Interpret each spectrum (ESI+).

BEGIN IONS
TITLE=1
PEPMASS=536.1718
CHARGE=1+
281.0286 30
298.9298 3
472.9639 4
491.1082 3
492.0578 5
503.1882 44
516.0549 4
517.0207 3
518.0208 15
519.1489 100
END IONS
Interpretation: Likely siloxane background ion. A better scan would help confirm this. Confidence 0.93. Retention 5 s.

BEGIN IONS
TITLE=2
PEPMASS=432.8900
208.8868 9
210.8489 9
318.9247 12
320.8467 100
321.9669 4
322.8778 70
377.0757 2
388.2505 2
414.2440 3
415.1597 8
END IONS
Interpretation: Likely inorganic or metal-containing ion. Confidence 0.65. Retention 18 s.

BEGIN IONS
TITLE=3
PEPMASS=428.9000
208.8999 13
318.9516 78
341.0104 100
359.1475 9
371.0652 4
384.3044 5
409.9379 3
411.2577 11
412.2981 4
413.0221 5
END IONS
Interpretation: Likely siloxane background ion. A better scan would help confirm this. Confidence 0.93. Retention 26 s.

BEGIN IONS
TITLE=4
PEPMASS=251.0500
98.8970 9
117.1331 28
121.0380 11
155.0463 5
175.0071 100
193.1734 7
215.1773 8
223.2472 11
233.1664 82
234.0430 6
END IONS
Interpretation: Likely inorganic or metal-containing ion. A better scan would help confirm this. Confidence 0.75. Retention 51 s.

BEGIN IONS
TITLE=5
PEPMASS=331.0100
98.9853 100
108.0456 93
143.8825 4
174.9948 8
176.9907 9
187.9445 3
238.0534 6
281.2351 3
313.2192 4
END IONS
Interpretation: Fragments with one fitting formula: 108.0456 C6H6NO+. Tentative formulas, best first: C7H13N2O9P2+ (score 0.23, explains 61%). Retention 108 s.

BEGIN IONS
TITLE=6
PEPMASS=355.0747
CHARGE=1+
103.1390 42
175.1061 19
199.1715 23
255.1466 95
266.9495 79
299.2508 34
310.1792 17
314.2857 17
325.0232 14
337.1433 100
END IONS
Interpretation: Likely siloxane background ion. A better scan would help confirm this. Confidence 0.93. Retention 110 s.

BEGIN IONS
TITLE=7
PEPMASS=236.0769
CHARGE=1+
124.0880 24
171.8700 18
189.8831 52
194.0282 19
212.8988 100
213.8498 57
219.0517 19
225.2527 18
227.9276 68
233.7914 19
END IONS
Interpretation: Losses from the precursor: NH3 to 219.0517. Retention 112 s.

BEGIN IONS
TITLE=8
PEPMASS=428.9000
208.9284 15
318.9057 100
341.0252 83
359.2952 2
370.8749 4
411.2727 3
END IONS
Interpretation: Likely siloxane background ion. A better scan would help confirm this. Confidence 0.93. Retention 120 s.

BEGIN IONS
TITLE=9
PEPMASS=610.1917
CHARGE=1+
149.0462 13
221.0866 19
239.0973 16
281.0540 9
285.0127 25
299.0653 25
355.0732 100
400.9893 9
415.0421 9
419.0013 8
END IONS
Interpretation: Likely siloxane background ion. Confidence 0.95. Retention 151 s.

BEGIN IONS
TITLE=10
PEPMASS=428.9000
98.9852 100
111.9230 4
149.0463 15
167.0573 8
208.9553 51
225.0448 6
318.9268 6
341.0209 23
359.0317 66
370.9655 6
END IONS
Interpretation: Likely siloxane background ion. Confidence 0.95. Retention 183 s.

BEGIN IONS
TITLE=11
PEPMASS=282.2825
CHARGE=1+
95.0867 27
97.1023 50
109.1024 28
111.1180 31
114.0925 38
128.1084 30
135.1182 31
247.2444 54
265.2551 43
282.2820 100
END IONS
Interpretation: Tentatively the lipid FA 18:1 amide (C18H35NO, [M+H]+). Confidence 0.70. Retention 210 s.
Assigned peaks: 95.0867: C7H11+ | 97.1023: C7H13+ | 109.1024: C8H13+ | 111.1180: C8H15+ | 114.0925: C6H12NO+ | 128.1084: C7H14NO+ | 135.1182: C10H15+ | 247.2444: C18H31+ (loss of H2O + NH3) | 265.2551: C18H33O+ (loss of NH3) | 282.2820: C18H36NO+ precursor

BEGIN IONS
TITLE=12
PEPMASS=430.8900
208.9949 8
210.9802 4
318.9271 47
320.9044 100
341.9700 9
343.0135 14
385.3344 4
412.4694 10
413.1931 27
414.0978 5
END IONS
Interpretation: Likely inorganic or metal-containing ion. A better scan would help confirm this. Confidence 0.78. Retention 211 s.

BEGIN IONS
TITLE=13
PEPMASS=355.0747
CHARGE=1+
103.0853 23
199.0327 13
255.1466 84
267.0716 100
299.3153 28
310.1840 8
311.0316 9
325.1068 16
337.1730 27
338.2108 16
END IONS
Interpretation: Likely siloxane background ion. A better scan would help confirm this. Confidence 0.93. Retention 240 s.

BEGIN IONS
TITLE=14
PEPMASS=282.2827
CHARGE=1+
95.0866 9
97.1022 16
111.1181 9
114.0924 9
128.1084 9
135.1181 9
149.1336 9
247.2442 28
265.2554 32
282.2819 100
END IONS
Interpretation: No confident match or formula. Retention 273 s.

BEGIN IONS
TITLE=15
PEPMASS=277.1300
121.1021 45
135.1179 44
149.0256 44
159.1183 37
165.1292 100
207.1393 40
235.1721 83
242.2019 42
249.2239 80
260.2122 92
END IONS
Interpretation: Unassigned. Retention 320 s.

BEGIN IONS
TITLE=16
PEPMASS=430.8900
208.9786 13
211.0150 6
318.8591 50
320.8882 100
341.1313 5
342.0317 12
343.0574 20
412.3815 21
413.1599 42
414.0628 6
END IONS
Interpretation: Likely inorganic or metal-containing ion. A better scan would help confirm this. Confidence 0.78. Retention 350 s.

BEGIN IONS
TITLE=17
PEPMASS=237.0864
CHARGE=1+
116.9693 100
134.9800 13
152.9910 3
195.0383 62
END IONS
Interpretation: Reads as calcium adduct ion (CaC8H21O3S+). Confidence 0.93. Retention 398 s.

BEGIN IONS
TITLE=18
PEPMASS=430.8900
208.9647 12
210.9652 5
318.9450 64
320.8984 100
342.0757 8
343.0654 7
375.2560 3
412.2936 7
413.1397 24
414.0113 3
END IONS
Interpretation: Likely inorganic or metal-containing ion. Confidence 0.80. Retention 419 s.

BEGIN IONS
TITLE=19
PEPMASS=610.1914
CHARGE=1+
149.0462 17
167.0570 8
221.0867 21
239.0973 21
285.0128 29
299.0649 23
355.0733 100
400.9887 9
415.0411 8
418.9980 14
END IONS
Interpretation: Likely siloxane background ion. Confidence 0.95. Retention 419 s.

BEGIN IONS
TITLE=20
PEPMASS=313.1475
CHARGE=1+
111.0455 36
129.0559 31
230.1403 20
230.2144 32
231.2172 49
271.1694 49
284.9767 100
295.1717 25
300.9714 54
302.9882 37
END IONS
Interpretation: Fragments with one fitting formula: 129.0559 C6H9O3+, 111.0455 C6H7O2+. Retention 456 s.

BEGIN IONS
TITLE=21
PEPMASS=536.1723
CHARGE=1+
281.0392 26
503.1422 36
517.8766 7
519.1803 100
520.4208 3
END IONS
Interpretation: Likely siloxane background ion. A better scan would help confirm this. Confidence 0.93. Retention 472 s.

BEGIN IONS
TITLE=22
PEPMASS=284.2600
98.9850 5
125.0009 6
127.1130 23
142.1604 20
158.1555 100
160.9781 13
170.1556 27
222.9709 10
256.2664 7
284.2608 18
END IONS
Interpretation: Fragments with one fitting formula: 170.1556 C10H20NO+, 158.1555 C9H20NO+, 142.1604 C9H20N+, 127.1130 C8H15O+. Tentative formulas, best first: C17H34NO2+ (score 0.46, explains 67%). Retention 484 s.

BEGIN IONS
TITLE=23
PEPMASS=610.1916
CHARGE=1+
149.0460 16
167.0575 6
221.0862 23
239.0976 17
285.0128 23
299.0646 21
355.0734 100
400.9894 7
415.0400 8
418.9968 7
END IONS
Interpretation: Likely siloxane background ion. Confidence 0.95. Retention 491 s.

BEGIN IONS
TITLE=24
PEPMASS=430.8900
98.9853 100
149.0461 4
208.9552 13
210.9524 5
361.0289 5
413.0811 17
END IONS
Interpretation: Likely inorganic or metal-containing ion. Confidence 0.80. Retention 493 s.

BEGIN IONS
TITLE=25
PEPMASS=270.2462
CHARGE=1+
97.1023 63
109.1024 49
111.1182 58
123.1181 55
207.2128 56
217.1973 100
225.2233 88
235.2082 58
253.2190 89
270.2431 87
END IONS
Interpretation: Not annotated. Retention 494 s.

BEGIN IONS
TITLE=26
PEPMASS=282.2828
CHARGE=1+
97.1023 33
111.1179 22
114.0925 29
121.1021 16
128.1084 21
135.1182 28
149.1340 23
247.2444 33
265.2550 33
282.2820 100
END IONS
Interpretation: Tentatively the lipid FA 18:1 amide (C18H35NO, [M+H]+). Confidence 0.70. Retention 502 s.
Assigned peaks: 97.1023: C7H13+ | 111.1179: C8H15+ | 114.0925: C6H12NO+ | 121.1021: C9H13+ | 128.1084: C7H14NO+ | 135.1182: C10H15+ | 149.1340: C11H17+ | 247.2444: C18H31+ (loss of H2O + NH3) | 265.2550: C18H33O+ (loss of NH3) | 282.2820: C18H36NO+ precursor

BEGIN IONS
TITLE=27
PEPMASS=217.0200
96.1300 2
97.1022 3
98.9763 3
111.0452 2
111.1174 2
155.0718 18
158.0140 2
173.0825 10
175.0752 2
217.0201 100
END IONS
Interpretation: No confident match or formula. Retention 528 s.

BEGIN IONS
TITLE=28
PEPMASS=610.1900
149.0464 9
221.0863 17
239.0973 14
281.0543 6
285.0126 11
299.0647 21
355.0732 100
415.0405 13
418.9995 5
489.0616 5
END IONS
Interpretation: Likely siloxane background ion. Confidence 0.95. Retention 576 s.

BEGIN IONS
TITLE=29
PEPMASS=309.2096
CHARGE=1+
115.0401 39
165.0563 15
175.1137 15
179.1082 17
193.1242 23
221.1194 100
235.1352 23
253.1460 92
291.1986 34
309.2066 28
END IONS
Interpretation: No confident match or formula. Retention 593 s.

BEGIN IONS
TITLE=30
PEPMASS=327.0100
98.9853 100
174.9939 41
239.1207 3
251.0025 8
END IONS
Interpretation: Tentative composition C9H19Cl3O4P+. Confidence 0.80. Retention 599 s.
Structure candidates for C9H18Cl3O4P [M+H]+, most likely first: Tris(2-chloropropyl) phosphate, CC(Cl)COP(=O)(OCC(C)Cl)OCC(C)Cl 39% | Tris(1-chloro-2-propyl)phosphate, CC(CCl)OP(=O)(OC(C)CCl)OC(C)CCl 17% | bis(1-chloropropan-2-yl) 2-chloropropyl phosphate, CC(Cl)COP(=O)(OC(C)CCl)OC(C)CCl 6% | 1-chloropropan-2-yl bis(2-chloropropyl) phosphate, CC(Cl)COP(=O)(OCC(C)Cl)OC(C)CCl 4% | Tris(3-chloropropyl) phosphate, O=P(OCCCCl)(OCCCCl)OCCCCl 4% | not listed 30%

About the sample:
Organism or sample type: Mus musculus
Instrument: LTQ Orbitrap Velos
Preparation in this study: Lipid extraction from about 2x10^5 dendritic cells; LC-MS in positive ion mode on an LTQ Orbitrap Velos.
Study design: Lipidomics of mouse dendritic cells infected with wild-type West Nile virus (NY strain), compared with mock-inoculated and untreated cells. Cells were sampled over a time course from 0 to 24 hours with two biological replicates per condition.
Treatment: West Nile virus wild type (WNV-NY)
Method: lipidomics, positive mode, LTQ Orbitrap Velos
Material: dendritic cells
Time: 8 h
Project: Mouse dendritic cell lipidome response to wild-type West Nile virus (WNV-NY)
